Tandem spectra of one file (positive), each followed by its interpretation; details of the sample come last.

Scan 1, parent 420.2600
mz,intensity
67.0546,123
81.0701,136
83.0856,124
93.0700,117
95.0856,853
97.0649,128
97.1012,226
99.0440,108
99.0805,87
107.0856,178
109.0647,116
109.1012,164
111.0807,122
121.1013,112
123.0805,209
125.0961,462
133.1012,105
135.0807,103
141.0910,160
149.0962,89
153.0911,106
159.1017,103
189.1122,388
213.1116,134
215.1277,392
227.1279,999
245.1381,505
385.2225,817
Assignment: Best ion formula, uncertain: C20H38NO8+. tR 234 s.
Peak formulas, by exact mass: 67.0546 C5H7+; 81.0701 C6H9+; 83.0856 C6H11+; 93.0700 C7H9+; 95.0856 C7H11+; 97.0649 C6H9O+; 97.1012 C7H13+; 99.0440 C5H7O2+; 99.0805 C6H11O+; 107.0856 C8H11+; 109.0647 C7H9O+; 109.1012 C8H13+; 111.0807 C7H11O+; 141.0910 C8H13O2+; 153.0911 C9H13O2+; 159.1017 C8H15O3+; 189.1122 C9H17O4+; 213.1116 C11H17O4+; 215.1277 C11H19O4+; 227.1279 C12H19O4+; 245.1381 C12H21O5+; 385.2225 C20H33O7+

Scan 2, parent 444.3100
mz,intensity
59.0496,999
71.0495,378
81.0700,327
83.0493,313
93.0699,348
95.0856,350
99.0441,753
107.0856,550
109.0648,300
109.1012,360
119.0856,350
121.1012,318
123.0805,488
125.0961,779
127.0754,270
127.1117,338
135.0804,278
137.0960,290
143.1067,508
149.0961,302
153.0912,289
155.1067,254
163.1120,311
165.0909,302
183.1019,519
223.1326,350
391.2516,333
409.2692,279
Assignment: Tentative formulas, best first: C27H42NO4+ (100% of fragment height). If C27H42NO4+: fragments: 223.1326 C13H19O3+, 183.1019 C10H15O3+, 165.0909 C10H13O2+, 163.1120 C11H15O+, 155.1067 C9H15O2+, 153.0912 C9H13O2+, 143.1067 C8H15O2+, 137.0960 C9H13O+, 127.1117 C8H15O+, 127.0754 C7H11O2+, 119.0856 C9H11+, 109.1012 C8H13+, 109.0648 C7H9O+, 107.0856 C8H11+, 99.0441 C5H7O2+, 95.0856 C7H11+, 93.0699 C7H9+, 83.0493 C5H7O+, 81.0700 C6H9+, 71.0495 C4H7O+, 59.0496 C3H7O+. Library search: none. tR 236 s.

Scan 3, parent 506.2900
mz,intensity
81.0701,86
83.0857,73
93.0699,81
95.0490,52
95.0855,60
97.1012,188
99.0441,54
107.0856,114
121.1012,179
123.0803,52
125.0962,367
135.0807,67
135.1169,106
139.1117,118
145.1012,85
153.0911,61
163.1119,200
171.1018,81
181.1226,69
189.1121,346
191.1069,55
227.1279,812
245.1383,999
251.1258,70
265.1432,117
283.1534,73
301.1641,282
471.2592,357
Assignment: Low-mass fragments fit 145.1012 C11H13+, 135.1169 C10H15+, 107.0856 C8H11+, 97.1012 C7H13+, 95.0855 C7H11+, 93.0699 C7H9+, 83.0857 C6H11+, 81.0701 C6H9+. No formula scored well. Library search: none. tR 236 s.

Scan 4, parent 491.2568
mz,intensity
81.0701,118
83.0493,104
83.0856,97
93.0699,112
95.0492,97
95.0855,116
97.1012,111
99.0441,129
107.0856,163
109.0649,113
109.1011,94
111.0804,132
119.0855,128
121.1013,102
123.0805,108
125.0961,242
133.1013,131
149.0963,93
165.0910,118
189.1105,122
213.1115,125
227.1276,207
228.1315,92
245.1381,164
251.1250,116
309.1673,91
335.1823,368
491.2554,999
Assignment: Low-mass fragments fit 119.0855 C9H11+, 109.1011 C8H13+, 109.0649 C7H9O+, 107.0856 C8H11+, 97.1012 C7H13+, 95.0855 C7H11+, 93.0699 C7H9+, 83.0856 C6H11+, 81.0701 C6H9+. No formula scored well. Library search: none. tR 236 s.

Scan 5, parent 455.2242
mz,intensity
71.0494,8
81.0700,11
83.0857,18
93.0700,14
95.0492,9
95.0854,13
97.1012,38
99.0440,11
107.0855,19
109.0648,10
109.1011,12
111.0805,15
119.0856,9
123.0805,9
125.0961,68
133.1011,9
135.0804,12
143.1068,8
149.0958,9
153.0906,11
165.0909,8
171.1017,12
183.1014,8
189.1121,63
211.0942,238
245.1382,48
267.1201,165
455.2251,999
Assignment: Best ion formula, uncertain: C21H36NaO9+. tR 237 s.
Peak formulas, by exact mass: 81.0700 C6H9+; 83.0857 C6H11+; 93.0700 C7H9+; 95.0854 C7H11+; 97.1012 C7H13+; 99.0440 C5H7O2+; 107.0855 C8H11+; 109.0648 C7H9O+; 109.1011 C8H13+; 111.0805 C7H11O+; 153.0906 C9H13O2+; 171.1017 C9H15O3+; 189.1121 C9H17O4+; 211.0942 C9H16NaO4+; 245.1382 C12H21O5+; 267.1201 C12H20NaO5+; 455.2251 C21H36NaO9+ precursor

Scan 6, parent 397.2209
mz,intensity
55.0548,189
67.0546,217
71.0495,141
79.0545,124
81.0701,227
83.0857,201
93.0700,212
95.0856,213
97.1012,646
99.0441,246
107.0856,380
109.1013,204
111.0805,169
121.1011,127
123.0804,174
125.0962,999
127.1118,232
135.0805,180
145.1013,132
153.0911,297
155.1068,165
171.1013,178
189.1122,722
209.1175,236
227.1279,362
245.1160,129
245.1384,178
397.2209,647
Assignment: Best ion formula, uncertain: C19H34NaO7+. Another ion of the same compound would help confirm this. (p = 0.62). tR 237 s.
Peak formulas, by exact mass: 55.0548 C4H7+; 67.0546 C5H7+; 71.0495 C4H7O+; 79.0545 C6H7+; 81.0701 C6H9+; 83.0857 C6H11+; 93.0700 C7H9+; 95.0856 C7H11+; 97.1012 C7H13+; 99.0441 C5H7O2+; 107.0856 C8H11+; 109.1013 C8H13+; 111.0805 C7H11O+; 127.1118 C8H15O+; 145.1013 C11H13+; 153.0911 C9H13O2+; 155.1068 C9H15O2+; 171.1013 C9H15O3+; 189.1122 C9H17O4+; 209.1175 C12H17O3+; 227.1279 C12H19O4+; 245.1384 C12H21O5+; 397.2209 C19H34NaO7+ precursor

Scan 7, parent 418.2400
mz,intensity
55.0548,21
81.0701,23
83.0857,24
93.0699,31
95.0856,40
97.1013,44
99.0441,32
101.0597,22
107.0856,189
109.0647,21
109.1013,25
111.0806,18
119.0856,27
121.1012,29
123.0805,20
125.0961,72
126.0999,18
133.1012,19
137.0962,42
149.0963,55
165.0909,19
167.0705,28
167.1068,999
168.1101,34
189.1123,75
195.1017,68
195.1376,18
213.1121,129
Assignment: Low-mass fragments fit 107.0856 C8H11+. No formula scored well. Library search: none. tR 238 s.

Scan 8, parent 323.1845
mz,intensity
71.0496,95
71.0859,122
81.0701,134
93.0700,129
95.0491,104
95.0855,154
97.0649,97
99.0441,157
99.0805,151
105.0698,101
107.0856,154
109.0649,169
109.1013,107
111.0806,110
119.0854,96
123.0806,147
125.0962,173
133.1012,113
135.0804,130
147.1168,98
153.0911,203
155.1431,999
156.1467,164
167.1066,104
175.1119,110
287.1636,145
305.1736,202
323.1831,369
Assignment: Best ion formula, uncertain: C18H27O5+. This scan alone may not settle the call. (p = 0.88). tR 238 s.
Peak formulas, by exact mass: 71.0496 C4H7O+; 71.0859 C5H11+; 81.0701 C6H9+; 93.0700 C7H9+; 95.0491 C6H7O+; 95.0855 C7H11+; 97.0649 C6H9O+; 99.0441 C5H7O2+; 99.0805 C6H11O+; 105.0698 C8H9+; 107.0856 C8H11+; 109.0649 C7H9O+; 109.1013 C8H13+; 111.0806 C7H11O+; 119.0854 C9H11+; 147.1168 C11H15+; 153.0911 C9H13O2+; 155.1431 C10H19O+; 167.1066 C10H15O2+; 175.1119 C12H15O+; 287.1636 C18H23O3+; 305.1736 C18H25O4+; 323.1831 C18H27O5+ precursor

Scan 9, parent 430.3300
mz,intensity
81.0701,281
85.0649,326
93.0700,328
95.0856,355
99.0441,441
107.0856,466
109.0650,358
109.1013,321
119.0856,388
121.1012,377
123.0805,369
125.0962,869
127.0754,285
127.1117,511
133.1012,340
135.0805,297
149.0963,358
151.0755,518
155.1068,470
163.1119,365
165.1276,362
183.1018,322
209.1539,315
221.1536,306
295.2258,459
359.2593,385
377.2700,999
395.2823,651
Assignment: Tentative formulas, best first: C27H44NO3+ (100% of fragment height). If right, neutral C27H43NO3, [M+H]+. If C27H44NO3+: main product ions: 359.2593 C23H35O3+, 295.2258 C18H31O3+, 221.1536 C14H21O2+, 209.1539 C13H21O2+, 183.1018 C10H15O3+, 165.1276 C11H17O+, 163.1119 C11H15O+, 155.1068 C9H15O2+, 151.0755 C9H11O2+, 127.1117 C8H15O+, 127.0754 C7H11O2+, 119.0856 C9H11+, 109.1013 C8H13+, 109.0650 C7H9O+, 107.0856 C8H11+, 99.0441 C5H7O2+, 95.0856 C7H11+, 93.0700 C7H9+, 85.0649 C5H9O+, 81.0701 C6H9+. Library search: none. tR 238 s.

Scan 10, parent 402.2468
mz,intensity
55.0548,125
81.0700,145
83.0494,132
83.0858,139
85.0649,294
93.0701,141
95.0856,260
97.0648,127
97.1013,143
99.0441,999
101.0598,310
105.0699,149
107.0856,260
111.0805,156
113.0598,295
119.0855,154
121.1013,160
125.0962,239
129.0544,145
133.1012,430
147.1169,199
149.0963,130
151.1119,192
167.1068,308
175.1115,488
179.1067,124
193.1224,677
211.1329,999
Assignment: C20H36NO7+; most likely C20H32O7 as [M+NH4]+. No structure assigned. (p = 0.78). tR 239 s.
Peak formulas, by exact mass: 55.0548 C4H7+; 81.0700 C6H9+; 83.0494 C5H7O+; 83.0858 C6H11+; 85.0649 C5H9O+; 93.0701 C7H9+; 95.0856 C7H11+; 97.0648 C6H9O+; 97.1013 C7H13+; 99.0441 C5H7O2+; 101.0598 C5H9O2+; 105.0699 C8H9+; 107.0856 C8H11+; 111.0805 C7H11O+; 113.0598 C6H9O2+; 119.0855 C9H11+; 129.0544 C6H9O3+; 147.1169 C11H15+; 151.1119 C10H15O+; 167.1068 C10H15O2+; 175.1115 C12H15O+; 179.1067 C11H15O2+; 193.1224 C12H17O2+; 211.1329 C12H19O3+

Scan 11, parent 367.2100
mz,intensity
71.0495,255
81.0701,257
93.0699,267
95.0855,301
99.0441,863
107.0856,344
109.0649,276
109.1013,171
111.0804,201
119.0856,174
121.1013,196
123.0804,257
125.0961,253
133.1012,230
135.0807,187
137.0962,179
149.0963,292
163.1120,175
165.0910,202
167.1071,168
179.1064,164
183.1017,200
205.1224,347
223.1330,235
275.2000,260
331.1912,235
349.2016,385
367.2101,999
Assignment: Best ion formula, uncertain: C20H31O6+. This scan alone may not settle the call. (p = 0.85). tR 239 s.
Peak formulas, by exact mass: 71.0495 C4H7O+; 81.0701 C6H9+; 93.0699 C7H9+; 95.0855 C7H11+; 99.0441 C5H7O2+; 107.0856 C8H11+; 109.0649 C7H9O+; 109.1013 C8H13+; 111.0804 C7H11O+; 119.0856 C9H11+; 137.0962 C9H13O+; 163.1120 C11H15O+; 165.0910 C10H13O2+; 167.1071 C10H15O2+; 179.1064 C11H15O2+; 183.1017 C10H15O3+; 205.1224 C13H17O2+; 223.1330 C13H19O3+; 275.2000 C18H27O2+; 331.1912 C20H27O4+; 349.2016 C20H29O5+; 367.2101 C20H31O6+ precursor

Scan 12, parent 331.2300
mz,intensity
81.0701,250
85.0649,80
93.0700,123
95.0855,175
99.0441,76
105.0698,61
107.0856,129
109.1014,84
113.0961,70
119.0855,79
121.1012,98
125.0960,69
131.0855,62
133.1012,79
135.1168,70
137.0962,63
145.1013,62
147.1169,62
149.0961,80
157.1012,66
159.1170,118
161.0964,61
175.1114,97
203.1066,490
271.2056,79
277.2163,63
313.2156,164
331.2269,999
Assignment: Low-mass fragments fit 131.0855 C10H11+, 119.0855 C9H11+, 109.1014 C8H13+, 107.0856 C8H11+, 105.0698 C8H9+, 95.0855 C7H11+, 93.0700 C7H9+, 85.0649 C5H9O+, 81.0701 C6H9+. No formula scored well. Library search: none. tR 239 s.

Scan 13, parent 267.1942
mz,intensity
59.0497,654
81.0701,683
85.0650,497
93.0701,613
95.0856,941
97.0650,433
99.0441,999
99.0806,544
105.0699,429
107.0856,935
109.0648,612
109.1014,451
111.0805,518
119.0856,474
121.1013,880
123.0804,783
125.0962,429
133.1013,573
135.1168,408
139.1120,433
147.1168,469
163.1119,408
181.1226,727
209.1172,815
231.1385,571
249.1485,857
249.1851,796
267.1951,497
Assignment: C16H27O3+; most likely C16H26O3 as [M+H]+. No structure assigned. This scan alone may not settle the call. (p = 0.79). tR 239 s.
Peak formulas, by exact mass: 59.0497 C3H7O+; 81.0701 C6H9+; 85.0650 C5H9O+; 93.0701 C7H9+; 95.0856 C7H11+; 97.0650 C6H9O+; 99.0441 C5H7O2+; 99.0806 C6H11O+; 105.0699 C8H9+; 107.0856 C8H11+; 109.0648 C7H9O+; 109.1014 C8H13+; 111.0805 C7H11O+; 119.0856 C9H11+; 135.1168 C10H15+; 139.1120 C9H15O+; 147.1168 C11H15+; 163.1119 C11H15O+; 181.1226 C11H17O2+; 209.1172 C12H17O3+; 249.1851 C16H25O2+; 267.1951 C16H27O3+ precursor

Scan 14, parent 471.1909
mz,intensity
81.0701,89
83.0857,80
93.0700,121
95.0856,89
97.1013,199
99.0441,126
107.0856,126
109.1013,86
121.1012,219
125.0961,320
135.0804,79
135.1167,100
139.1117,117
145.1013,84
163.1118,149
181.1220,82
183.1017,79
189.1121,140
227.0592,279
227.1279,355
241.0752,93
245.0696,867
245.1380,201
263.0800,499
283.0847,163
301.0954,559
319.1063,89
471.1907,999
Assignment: Low-mass fragments fit 145.1013 C11H13+, 135.1167 C10H15+, 109.1013 C8H13+, 107.0856 C8H11+, 97.1013 C7H13+, 95.0856 C7H11+, 93.0700 C7H9+, 83.0857 C6H11+, 81.0701 C6H9+. Tentative formulas, best first: C28H27N2O5+ (100% of fragment height). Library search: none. tR 240 s.

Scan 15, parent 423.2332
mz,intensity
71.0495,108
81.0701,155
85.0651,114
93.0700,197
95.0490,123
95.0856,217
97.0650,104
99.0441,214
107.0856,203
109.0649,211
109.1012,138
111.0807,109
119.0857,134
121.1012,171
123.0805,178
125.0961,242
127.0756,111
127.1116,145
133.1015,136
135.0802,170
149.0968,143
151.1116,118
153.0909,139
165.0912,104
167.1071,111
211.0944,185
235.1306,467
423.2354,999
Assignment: C21H36NaO7+; most likely C21H36O7 as [M+Na]+. No structure assigned. This scan alone may not settle the call. (p = 0.80). tR 242 s.
Peak formulas, by exact mass: 71.0495 C4H7O+; 81.0701 C6H9+; 85.0651 C5H9O+; 93.0700 C7H9+; 95.0490 C6H7O+; 95.0856 C7H11+; 97.0650 C6H9O+; 99.0441 C5H7O2+; 107.0856 C8H11+; 109.0649 C7H9O+; 109.1012 C8H13+; 111.0807 C7H11O+; 119.0857 C9H11+; 127.0756 C7H11O2+; 127.1116 C8H15O+; 151.1116 C10H15O+; 153.0909 C9H13O2+; 165.0912 C10H13O2+; 167.1071 C10H15O2+; 211.0944 C9H16NaO4+; 235.1306 C12H20NaO3+; 423.2354 C21H36NaO7+ precursor

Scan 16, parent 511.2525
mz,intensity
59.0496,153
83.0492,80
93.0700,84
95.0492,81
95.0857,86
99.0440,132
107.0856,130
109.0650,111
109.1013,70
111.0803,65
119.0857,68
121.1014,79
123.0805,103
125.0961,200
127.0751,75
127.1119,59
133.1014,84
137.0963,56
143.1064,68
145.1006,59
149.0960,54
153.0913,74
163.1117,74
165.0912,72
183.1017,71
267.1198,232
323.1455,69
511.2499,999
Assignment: Best ion formula, uncertain: C24H40NaO10+. (p = 0.78). tR 242 s.
Peak formulas, by exact mass: 59.0496 C3H7O+; 83.0492 C5H7O+; 93.0700 C7H9+; 95.0492 C6H7O+; 95.0857 C7H11+; 99.0440 C5H7O2+; 107.0856 C8H11+; 109.0650 C7H9O+; 109.1013 C8H13+; 111.0803 C7H11O+; 119.0857 C9H11+; 127.0751 C7H11O2+; 127.1119 C8H15O+; 137.0963 C9H13O+; 143.1064 C8H15O2+; 145.1006 C11H13+; 153.0913 C9H13O2+; 163.1117 C11H15O+; 165.0912 C10H13O2+; 183.1017 C10H15O3+; 267.1198 C12H20NaO5+; 323.1455 C15H24NaO6+; 511.2499 C24H40NaO10+ precursor

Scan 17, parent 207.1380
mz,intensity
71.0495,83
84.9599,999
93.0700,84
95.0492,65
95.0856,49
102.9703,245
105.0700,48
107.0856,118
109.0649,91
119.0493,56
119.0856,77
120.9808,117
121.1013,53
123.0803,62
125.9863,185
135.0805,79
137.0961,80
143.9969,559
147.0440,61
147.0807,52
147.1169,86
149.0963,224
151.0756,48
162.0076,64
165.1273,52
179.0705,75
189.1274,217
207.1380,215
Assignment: C13H19O2+; most likely C13H18O2 as [M+H]+. No structure assigned. Some main peaks are unassigned, so the spectrum may be mixed. tR 243 s.

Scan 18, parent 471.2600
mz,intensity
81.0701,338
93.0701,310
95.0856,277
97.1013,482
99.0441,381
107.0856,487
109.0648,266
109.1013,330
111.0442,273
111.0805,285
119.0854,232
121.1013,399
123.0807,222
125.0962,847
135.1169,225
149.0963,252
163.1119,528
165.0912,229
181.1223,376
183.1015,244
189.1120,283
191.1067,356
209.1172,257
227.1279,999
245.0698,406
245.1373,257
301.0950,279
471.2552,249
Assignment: C24H39O9+; most likely C24H38O9 as [M+H]+. No structure assigned. (p = 0.80). tR 243 s.
Peak formulas, by exact mass: 81.0701 C6H9+; 93.0701 C7H9+; 95.0856 C7H11+; 97.1013 C7H13+; 99.0441 C5H7O2+; 107.0856 C8H11+; 109.0648 C7H9O+; 109.1013 C8H13+; 111.0442 C6H7O2+; 111.0805 C7H11O+; 119.0854 C9H11+; 135.1169 C10H15+; 163.1119 C11H15O+; 165.0912 C10H13O2+; 181.1223 C11H17O2+; 183.1015 C10H15O3+; 189.1120 C9H17O4+; 191.1067 C12H15O2+; 209.1172 C12H17O3+; 227.1279 C12H19O4+; 245.1373 C12H21O5+; 471.2552 C24H39O9+ precursor

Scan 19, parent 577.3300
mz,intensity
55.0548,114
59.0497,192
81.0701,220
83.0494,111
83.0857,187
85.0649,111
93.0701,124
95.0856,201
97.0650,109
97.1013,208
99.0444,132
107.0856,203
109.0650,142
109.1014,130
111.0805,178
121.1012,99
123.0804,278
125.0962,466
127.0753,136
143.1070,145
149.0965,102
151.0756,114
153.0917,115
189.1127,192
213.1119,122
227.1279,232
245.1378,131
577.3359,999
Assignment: Low-mass fragments fit 143.1070 C8H15O2+, 109.1014 C8H13+, 109.0650 C7H9O+, 107.0856 C8H11+, 99.0444 C5H7O2+, 97.1013 C7H13+, 97.0650 C6H9O+, 95.0856 C7H11+, 93.0701 C7H9+, 83.0857 C6H11+, 83.0494 C5H7O+, 81.0701 C6H9+, 59.0497 C3H7O+, 55.0548 C4H7+. Tentative formulas, best first: C39H45O4+ (96% of fragment height). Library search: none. tR 244 s.

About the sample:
Source: Homo sapiens
Mass spectrometer: Q Exactive
Method: C18 positive ESI, Q Exactive
Material: oral cavity
Clinical group: healthy
Extract: ethanol-water (9:1)
Data set: Amerindians UrbanizationGradient
Accession: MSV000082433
